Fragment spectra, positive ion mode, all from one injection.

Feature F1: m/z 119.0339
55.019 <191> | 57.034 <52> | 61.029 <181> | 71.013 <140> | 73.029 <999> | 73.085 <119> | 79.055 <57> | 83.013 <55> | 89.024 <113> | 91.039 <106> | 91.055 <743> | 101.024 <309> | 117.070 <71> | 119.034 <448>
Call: Mass differences fit H2O to 101.024, CH2O to 89.024, CH2O2 to 73.029, CH2O2 + H2O to 55.019. Ion C4H7O4+, likely [M+H]+ of C4H6O4; structure open. (p = 0.89). Retention time: 0.0 min.

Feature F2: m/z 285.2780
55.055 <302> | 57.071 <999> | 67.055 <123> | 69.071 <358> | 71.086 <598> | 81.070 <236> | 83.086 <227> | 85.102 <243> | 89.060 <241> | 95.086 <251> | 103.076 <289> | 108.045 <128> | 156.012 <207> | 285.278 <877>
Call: Peaks explained: 103.076 C5H11O2+, 95.086 C7H11+, 71.086 C5H11+, 69.071 C5H9+, 57.071 C4H9+, 55.055 C4H7+. Tentatively stearic acid, CCCCCCCCCCCCCCCCCC(=O)O or a related isomer (C18H36O2, [M+H]+). Class: Fatty Acyls. (p = 0.51). Retention time: 0.0 min.
Possible structures for C18H36O2 [M+H]+ (probability): stearic acid, CCCCCCCCCCCCCCCCCC(=O)O (0.51) | ethyl hexadecanoate, CCCCCCCCCCCCCCCC(=O)OCC (0.06) | not listed (0.43)

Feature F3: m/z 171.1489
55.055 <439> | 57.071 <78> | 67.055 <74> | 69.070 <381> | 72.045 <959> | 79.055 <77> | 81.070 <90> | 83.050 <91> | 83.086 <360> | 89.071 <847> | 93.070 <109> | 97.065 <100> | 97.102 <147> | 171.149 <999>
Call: Ion C9H19N2O+, likely [M+H]+ of C9H18N2O; structure open. (p = 0.86). Retention time: 0.0 min.
Possible structures for C9H18N2O [M+H]+ (probability): 3-Cyclohexyl-1,1-dimethylurea, CN(C)C(=O)NC1CCCCC1 (0.33) | not listed (0.67)

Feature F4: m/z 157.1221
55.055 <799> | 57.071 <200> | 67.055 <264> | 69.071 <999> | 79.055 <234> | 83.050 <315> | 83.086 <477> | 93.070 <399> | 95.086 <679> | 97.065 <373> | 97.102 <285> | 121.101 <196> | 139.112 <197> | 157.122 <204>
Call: Mass differences fit H2O to 139.112, 2 H2O to 121.101, C2H4O2 to 97.102. By mass alone: 97.102 C7H13+, 95.086 C7H11+, 83.086 C6H11+, 83.050 C5H7O+, 69.071 C5H9+, 67.055 C5H7+, 57.071 C4H9+, 55.055 C4H7+. Retention time: 0.1 min.

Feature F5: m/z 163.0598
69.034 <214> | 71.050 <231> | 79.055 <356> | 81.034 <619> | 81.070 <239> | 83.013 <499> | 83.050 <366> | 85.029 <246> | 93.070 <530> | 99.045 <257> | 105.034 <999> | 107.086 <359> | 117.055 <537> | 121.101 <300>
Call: Mass differences fit CH2O2 to 117.055, CH2O2 + H2O to 99.045. Composition C6H11O5+; not identified further. (p = 0.98). Retention time: 0.1 min.

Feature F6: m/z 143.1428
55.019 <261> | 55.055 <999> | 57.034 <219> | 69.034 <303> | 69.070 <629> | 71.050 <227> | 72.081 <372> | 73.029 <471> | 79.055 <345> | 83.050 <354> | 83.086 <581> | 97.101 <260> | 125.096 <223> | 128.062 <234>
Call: Mass differences fit C2H6O to 97.101. By mass alone: 97.101 C7H13+, 83.086 C6H11+, 72.081 C4H10N+, 71.050 C4H7O+, 69.070 C5H9+, 57.034 C3H5O+, 55.055 C4H7+. Retention time: 0.1 min.

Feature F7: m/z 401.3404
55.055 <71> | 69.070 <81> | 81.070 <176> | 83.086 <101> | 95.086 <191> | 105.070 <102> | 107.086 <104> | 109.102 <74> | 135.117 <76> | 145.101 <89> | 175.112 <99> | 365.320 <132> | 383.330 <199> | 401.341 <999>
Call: Mass differences fit H2O to 383.330, 2 H2O to 365.320. Fragments: 383.330 C27H43O+, 365.320 C27H41+, 95.086 C7H11+, 81.070 C6H9+. Likely 7-Oxocholesterol, CC(C)CCCC(C)C1CCC2C3C(=O)C=C4CC(O)CCC4(C)C3CCC12C or a close isomer (C27H44O2, [M+H]+). Class: Steroids and steroid derivatives. (p = 0.73). Retention time: 0.1 min.
Possible structures for C27H44O2 [M+H]+ (probability): 7-Oxocholesterol, CC(C)CCCC(C)C1CCC2C3C(=O)C=C4CC(O)CCC4(C)C3CCC12C (0.22) | CC(C)CCCC(C)C1CCC2C3C(=O)C4OC45CCCCC5(C)C3CCC12C (0.06) | 7-Dehydrocholesterol 5,6-oxide, CC(C)CCCC(C)C1CCC2C3=CC4OC45CC(O)CCC5(C)C3CCC21C (0.04) | not listed (0.68)

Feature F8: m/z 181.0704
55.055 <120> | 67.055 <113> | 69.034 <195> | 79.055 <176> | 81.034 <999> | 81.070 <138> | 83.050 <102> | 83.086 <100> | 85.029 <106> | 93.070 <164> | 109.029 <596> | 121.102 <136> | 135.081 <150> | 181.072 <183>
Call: Tentatively myo-Inositol, OC1C(O)C(O)C(O)C(O)C1O or a related isomer (C6H12O6, [M+H]+). (p = 0.64). Retention time: 0.1 min.
Possible structures for C6H12O6 [M+H]+ (probability): myo-Inositol, OC1C(O)C(O)C(O)C(O)C1O (0.64) | not listed (0.36)

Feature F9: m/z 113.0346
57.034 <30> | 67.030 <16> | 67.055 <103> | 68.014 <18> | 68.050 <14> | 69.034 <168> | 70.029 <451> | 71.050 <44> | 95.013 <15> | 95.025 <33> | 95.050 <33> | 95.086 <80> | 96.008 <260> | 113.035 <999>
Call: Mass differences fit NH3 to 96.008, HNCO to 70.029. Peaks explained: 96.008 C4H2NO2+, 70.029 C3H4NO+. [M+H]+ of C4H4N2O2; best candidate, uncertain: Uracil, O=c1cc[nH]c(=O)[nH]1. Class: Diazines. (p = 0.69). Retention time: 0.1 min.
Possible structures for C4H4N2O2 [M+H]+ (probability): Uracil, O=c1cc[nH]c(=O)[nH]1 (0.69) | not listed (0.31)

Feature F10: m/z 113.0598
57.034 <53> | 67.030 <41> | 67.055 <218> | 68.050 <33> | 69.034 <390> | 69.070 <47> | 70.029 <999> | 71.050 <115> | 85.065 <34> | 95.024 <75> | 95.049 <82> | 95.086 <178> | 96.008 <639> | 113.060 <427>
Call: Mass differences fit C2H2O to 71.050, CH2O2 to 67.055. Assigned ions: 95.049 C6H7O+, 71.050 C4H7O+, 69.070 C5H9+, 69.034 C4H5O+, 67.055 C5H7+, 57.034 C3H5O+. Ion C6H9O2+, likely [M+H]+ of C6H8O2; structure open. Retention time: 0.1 min.

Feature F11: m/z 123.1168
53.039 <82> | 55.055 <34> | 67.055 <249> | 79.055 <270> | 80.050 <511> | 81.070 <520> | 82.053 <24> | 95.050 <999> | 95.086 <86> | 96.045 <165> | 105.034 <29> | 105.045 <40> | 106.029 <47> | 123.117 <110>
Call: Mass differences fit C3H6 to 81.070, C4H8 to 67.055. Assigned ions: 95.086 C7H11+, 81.070 C6H9+, 79.055 C6H7+, 67.055 C5H7+. Composition C9H15+; not identified further. Retention time: 0.1 min.

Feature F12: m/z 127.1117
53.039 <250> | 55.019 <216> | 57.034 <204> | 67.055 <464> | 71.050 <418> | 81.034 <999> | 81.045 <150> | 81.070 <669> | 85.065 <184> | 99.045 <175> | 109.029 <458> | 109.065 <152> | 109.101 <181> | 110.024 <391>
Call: Mass differences fit H2O to 109.101, C3H6 to 85.065, C2H6O to 81.070, C4H8 to 71.050. Peaks explained: 81.070 C6H9+, 71.050 C4H7O+, 67.055 C5H7+. Ion C8H15O+, likely [M+H]+ of C8H14O; structure open. (p = 0.92). Retention time: 0.2 min.
Possible structures for C8H14O [M+H]+ (probability): Oct-1-en-3-one, C=CC(=O)CCCCC (0.27) | 3-ethenylhex-1-en-3-ol, C=CC(O)(C=C)CCC (0.05) | octa-1,5-dien-4-ol, C=CCC(O)C=CCC (0.04) | 4-methylhepta-1,6-dien-4-ol, C=CCC(C)(O)CC=C (0.04) | not listed (0.60)

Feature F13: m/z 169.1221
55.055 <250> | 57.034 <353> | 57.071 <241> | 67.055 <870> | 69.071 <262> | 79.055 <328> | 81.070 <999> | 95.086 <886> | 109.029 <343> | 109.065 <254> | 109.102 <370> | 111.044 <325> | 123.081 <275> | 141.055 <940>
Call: Mass differences fit C2H6O to 123.081, C2H4O2 to 109.102. By mass alone: 109.102 C8H13+, 95.086 C7H11+, 81.070 C6H9+, 79.055 C6H7+, 69.071 C5H9+, 67.055 C5H7+, 57.034 C3H5O+, 55.055 C4H7+. Retention time: 0.2 min.

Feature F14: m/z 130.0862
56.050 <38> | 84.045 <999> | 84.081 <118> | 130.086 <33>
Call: Mass differences fit CH2O2 to 84.081, C2H6O to 84.045. Fragment formulas: 84.081 C5H10N+, 84.045 C4H6NO+. [M+H]+ of C6H11NO2; best candidate, uncertain: Pipecolic acid, O=C(O)C1CCCCN1. Class: Carboxylic acids and derivatives. (p = 0.65). Retention time: 0.2 min.
Possible structures for C6H11NO2 [M+H]+ (probability): Pipecolic acid, O=C(O)C1CCCCN1 (0.65) | not listed (0.35)

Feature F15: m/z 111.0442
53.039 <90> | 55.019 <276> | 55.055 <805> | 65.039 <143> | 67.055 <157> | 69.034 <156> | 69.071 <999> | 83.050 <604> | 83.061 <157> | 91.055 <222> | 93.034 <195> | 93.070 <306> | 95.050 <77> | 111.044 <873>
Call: Mass differences fit H2O to 93.034, CO to 83.050, C2H2O to 69.034, CO2 to 67.055. Peaks explained: 83.050 C5H7O+, 55.055 C4H7+, 55.019 C3H3O+. Ion C6H7O2+, likely [M+H]+ of C6H6O2; structure open. (p = 0.73). Retention time: 0.2 min.

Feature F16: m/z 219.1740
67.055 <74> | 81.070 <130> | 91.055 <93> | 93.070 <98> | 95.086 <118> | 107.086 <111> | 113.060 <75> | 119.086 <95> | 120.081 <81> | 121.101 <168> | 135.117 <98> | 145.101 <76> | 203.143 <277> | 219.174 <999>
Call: Ranked ion formulas (unconfirmed): C15H23O+ 0.82. If C15H23O+: fragment formulas: 203.143 C14H19O+, 121.101 C9H13+, 107.086 C8H11+, 95.086 C7H11+, 93.070 C7H9+, 81.070 C6H9+. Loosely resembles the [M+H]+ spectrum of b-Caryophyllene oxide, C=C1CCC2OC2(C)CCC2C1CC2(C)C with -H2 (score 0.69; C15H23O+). Retention time: 0.2 min.

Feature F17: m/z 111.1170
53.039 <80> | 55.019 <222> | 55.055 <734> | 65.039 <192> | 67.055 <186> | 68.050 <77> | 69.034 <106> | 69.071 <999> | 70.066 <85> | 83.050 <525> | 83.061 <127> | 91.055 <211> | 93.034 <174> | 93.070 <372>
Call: Mass differences fit C3H6 to 69.071, C4H8 to 55.055. Main product ions: 69.071 C5H9+, 67.055 C5H7+, 55.055 C4H7+, 53.039 C4H5+. Composition C8H15+; not identified further. Retention time: 0.2 min.

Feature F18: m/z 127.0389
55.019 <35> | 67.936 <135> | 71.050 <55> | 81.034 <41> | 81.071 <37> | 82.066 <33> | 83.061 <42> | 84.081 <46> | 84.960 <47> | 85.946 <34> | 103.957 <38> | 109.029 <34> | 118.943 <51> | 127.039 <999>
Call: Mass differences fit H2O to 109.029, CH2O2 to 81.034. By mass alone: 109.029 C6H5O2+, 81.034 C5H5O+, 71.050 C4H7O+, 55.019 C3H3O+. Retention time: 0.2 min.

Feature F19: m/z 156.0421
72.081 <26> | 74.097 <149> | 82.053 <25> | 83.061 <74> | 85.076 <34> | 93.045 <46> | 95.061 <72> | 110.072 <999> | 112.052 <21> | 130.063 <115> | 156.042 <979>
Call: No annotation. Retention time: 0.2 min.

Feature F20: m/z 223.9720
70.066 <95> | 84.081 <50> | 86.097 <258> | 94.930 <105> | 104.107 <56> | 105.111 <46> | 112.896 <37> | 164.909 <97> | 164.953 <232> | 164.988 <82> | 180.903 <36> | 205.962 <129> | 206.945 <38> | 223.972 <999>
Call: Mass differences fit H2O to 205.962, C5H7NO3 to 94.930. Retention time: 0.2 min.

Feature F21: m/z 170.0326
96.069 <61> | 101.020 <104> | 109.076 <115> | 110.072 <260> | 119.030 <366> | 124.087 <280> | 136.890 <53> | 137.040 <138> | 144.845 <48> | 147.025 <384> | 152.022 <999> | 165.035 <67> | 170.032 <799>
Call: Mass differences fit H2O to 152.022. Retention time: 0.3 min.

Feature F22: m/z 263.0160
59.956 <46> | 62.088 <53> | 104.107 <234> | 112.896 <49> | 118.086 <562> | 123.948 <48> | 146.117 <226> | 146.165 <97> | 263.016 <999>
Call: Reads as inorganic or metal-containing ion. This scan alone may not settle the call. (p = 0.78). Retention time: 0.3 min.

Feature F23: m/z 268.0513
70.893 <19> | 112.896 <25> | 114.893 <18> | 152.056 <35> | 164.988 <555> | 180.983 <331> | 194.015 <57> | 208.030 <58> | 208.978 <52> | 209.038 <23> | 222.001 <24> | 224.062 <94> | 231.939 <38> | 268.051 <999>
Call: Mass differences fit CO2 to 224.062. Likely Ergothioneine, C[N+](C)(C)C(Cc1cnc([S-])[nH]1)C(=O)O (C9H15N3O2S, [M+K]+). Class: Carboxylic acids and derivatives. This ion alone may not settle the call. (p = 0.70). Retention time: 0.3 min.

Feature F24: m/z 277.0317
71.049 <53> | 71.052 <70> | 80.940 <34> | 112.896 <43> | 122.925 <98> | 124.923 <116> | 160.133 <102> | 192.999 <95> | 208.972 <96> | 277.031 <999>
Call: Reads as inorganic or metal-containing ion. This scan alone may not settle the call. (p = 0.78). Retention time: 0.3 min.

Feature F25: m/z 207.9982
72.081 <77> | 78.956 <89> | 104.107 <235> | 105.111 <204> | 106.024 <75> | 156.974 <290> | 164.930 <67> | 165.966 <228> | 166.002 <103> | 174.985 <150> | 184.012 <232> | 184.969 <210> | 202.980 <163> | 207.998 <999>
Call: Mass differences fit C5H7NO3 to 78.956. Retention time: 0.3 min.

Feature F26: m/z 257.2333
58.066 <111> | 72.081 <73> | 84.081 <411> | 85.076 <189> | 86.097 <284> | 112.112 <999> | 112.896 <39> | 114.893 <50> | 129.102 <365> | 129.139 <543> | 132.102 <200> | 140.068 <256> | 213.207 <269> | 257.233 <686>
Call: Ranked ion formulas (unconfirmed): C13H29N4O+ 0.77. If right, neutral C13H28N4O, [M+H]+. If C13H29N4O+: assigned ions: 129.139 C7H17N2+, 112.112 C7H14N+, 84.081 C5H10N+. Retention time: 0.3 min.

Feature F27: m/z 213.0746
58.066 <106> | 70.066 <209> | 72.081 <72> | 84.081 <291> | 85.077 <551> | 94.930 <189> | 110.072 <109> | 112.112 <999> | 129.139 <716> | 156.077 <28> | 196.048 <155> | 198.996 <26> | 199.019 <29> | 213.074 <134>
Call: Mass differences fit NH3 to 196.048. Composition C6H14KN4O2+; not identified further. This ion alone may not settle the call. Retention time: 0.3 min.

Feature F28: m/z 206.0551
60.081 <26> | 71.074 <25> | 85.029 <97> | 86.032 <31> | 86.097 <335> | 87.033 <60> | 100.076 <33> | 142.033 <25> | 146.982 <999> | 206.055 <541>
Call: Mass differences fit C3H9N to 146.982. Peaks explained: 146.982 C2H5NaO4P+, 86.097 C5H12N+. [M+Na]+ of C5H14NO4P; best candidate, uncertain: Phosphocholine, C[N+](C)(C)CCOP(=O)([O-])O. (p = 0.69). Retention time: 0.3 min.
Possible structures for C5H14NO4P [M+Na]+ (probability): Phosphocholine, C[N+](C)(C)CCOP(=O)([O-])O (0.69) | not listed (0.31)

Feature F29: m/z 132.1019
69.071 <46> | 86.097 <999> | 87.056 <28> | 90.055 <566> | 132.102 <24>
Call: Mass differences fit C3H6 to 90.055, CH2O2 to 86.097. Tentatively Leucine, CC(C)CC(N)C(=O)O or a related isomer (C6H13NO2, [M+H]+). Class: Carboxylic acids and derivatives. (p = 0.55). Retention time: 0.3 min.
Possible structures for C6H13NO2 [M+H]+ (probability): Leucine, CC(C)CC(N)C(=O)O (0.55) | Isoleucine, CCC(C)C(N)C(=O)O (0.06) | not listed (0.39)

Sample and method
Organism or sample type: Golden Syrian hamster
Mass spectrometer: Q Exactive Plus
Material: spleen
Treatment: no antibiotics
Health: uninfected
Method: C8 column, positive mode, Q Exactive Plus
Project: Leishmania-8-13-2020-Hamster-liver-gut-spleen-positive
